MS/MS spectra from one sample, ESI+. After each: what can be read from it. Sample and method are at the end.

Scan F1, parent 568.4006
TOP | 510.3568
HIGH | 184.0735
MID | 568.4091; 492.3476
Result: Formula candidates: C35H54NO5+ 0.19. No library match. Retention 1.8 min.

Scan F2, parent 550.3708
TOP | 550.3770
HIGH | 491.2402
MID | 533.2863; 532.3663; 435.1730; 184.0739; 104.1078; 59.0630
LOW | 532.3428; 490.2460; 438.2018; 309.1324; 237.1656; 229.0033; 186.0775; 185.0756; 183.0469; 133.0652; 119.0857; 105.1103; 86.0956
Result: Fragments with one fitting formula: 119.0857 C9H11+, 104.1078 C5H14NO+, 86.0956 C5H12N+. Formula: undetermined. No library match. Retention 1.9 min.

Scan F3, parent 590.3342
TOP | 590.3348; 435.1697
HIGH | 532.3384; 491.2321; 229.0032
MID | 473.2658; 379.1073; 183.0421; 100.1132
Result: Fragments with one fitting formula: 100.1132 C6H14N+. Formula candidates: C29H54NO7P2+ 0.11. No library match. Retention 1.9 min.

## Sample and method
Source: Rattus norvegicus
Treatment: untrained control
Sex: Male
Method: RP LC-QTOF
Strain: low capacity runner (LCR)
Material: plasma
Time: 14 week of age
Project: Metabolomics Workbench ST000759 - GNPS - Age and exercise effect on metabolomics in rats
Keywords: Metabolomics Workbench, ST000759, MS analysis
